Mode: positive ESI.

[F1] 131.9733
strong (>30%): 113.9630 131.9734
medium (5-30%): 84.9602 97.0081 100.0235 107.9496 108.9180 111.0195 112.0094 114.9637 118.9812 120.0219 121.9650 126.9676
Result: Reads as inorganic or metal-containing ion. (p = 0.80). tR 892 s.

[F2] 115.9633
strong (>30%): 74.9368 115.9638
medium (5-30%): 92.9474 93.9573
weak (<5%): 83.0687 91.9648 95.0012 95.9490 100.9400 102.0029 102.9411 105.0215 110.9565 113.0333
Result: Reads as inorganic or metal-containing ion. This scan alone may not settle the call. (p = 0.78). tR 888 s.

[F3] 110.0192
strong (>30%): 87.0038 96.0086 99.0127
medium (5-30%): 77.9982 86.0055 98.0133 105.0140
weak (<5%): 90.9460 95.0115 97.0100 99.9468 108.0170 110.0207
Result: Reads as magnesium adduct ion (MgC2H7O2Na+). (p = 0.81). tR 894 s.

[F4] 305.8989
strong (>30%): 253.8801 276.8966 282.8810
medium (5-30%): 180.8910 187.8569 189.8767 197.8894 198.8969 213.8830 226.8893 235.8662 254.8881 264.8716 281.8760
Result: Reads as inorganic or metal-containing ion. (p = 0.80). tR 898 s.

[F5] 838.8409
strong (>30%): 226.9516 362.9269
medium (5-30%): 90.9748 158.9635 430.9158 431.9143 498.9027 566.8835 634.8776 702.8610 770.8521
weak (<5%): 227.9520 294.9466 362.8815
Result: Reads as salt cluster ion (C12H8O20F6Na11+). This scan alone may not settle the call. (p = 0.73). tR 881 s.

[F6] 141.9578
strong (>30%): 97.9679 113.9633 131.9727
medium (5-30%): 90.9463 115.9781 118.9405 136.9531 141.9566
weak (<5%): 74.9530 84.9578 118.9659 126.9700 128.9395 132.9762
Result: Reads as inorganic or metal-containing ion. (p = 0.80). tR 895 s.

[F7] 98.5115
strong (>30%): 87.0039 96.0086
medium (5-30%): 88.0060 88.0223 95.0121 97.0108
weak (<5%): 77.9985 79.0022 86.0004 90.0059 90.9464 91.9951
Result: Not annotated. tR 890 s.

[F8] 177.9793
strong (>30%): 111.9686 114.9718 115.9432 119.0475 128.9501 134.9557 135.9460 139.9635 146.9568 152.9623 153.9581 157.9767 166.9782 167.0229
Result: No annotation. tR 898 s.

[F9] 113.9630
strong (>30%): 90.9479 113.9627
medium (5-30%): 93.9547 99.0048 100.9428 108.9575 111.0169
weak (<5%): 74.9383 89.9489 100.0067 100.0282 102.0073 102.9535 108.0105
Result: Reads as inorganic or metal-containing ion. (p = 0.80). tR 890 s.

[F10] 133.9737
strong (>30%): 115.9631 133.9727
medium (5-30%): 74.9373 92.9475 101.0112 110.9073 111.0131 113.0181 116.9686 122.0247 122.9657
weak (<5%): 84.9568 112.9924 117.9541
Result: Reads as inorganic or metal-containing ion. (p = 0.80). tR 888 s.

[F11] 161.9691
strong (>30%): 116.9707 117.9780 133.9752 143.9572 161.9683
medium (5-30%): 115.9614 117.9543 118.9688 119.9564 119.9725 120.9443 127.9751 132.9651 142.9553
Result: Reads as inorganic or metal-containing ion. (p = 0.80). tR 888 s.

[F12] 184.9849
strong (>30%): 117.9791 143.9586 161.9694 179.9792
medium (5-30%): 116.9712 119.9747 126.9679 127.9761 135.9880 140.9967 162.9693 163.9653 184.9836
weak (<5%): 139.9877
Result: Reads as inorganic or metal-containing ion. (p = 0.80). tR 886 s.

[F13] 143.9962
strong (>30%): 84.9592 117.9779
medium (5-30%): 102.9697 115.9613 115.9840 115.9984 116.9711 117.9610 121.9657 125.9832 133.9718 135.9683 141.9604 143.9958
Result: Reads as inorganic or metal-containing ion. This scan alone may not settle the call. (p = 0.78). tR 890 s.

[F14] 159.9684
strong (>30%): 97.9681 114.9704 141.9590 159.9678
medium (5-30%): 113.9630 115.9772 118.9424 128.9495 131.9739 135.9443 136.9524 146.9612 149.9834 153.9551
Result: Reads as inorganic or metal-containing ion. (p = 0.80). tR 894 s.

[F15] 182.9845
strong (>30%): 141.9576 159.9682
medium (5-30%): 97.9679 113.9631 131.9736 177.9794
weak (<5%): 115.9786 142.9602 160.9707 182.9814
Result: Reads as inorganic or metal-containing ion. (p = 0.80). tR 894 s.

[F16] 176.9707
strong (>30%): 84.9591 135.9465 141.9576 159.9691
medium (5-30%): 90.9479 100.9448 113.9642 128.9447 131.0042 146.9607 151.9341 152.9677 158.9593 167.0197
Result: Ion formula probably CH7O6P2+. Much of the strong signal is not assigned to this ion. tR 898 s.

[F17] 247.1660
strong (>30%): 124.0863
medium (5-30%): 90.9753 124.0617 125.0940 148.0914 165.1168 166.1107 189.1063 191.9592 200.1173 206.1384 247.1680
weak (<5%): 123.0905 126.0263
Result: Ion formula probably C12H19N6+. This scan alone may not settle the call. (p = 0.73). tR 882 s.
Assigned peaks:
123.0905 = C7H11N2+ loss of C5H8N4
124.0863 = C6H10N3+ loss of C6H9N3
206.1384 = C10H16N5+ loss of C2H3N
247.1680 = C12H19N6+ (precursor)

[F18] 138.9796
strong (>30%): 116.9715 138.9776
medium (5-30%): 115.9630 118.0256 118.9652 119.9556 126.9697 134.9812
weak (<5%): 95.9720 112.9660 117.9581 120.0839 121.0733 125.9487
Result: Reads as inorganic or metal-containing ion. (p = 0.80). tR 887 s.

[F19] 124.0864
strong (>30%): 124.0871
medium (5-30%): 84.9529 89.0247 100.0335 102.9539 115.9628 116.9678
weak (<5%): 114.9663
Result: Reads as inorganic or metal-containing ion. This scan alone may not settle the call. (p = 0.78). tR 886 s.

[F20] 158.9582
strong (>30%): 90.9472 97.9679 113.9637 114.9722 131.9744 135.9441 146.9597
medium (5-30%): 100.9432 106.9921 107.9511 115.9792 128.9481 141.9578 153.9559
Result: Reads as inorganic or metal-containing ion. (p = 0.80). tR 900 s.

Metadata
Source: Mus musculus
Instrument: Bruker impact HD (Q-TOF)
Study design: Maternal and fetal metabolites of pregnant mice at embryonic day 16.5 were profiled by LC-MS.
Time: embryonic day 16.5
Dataset: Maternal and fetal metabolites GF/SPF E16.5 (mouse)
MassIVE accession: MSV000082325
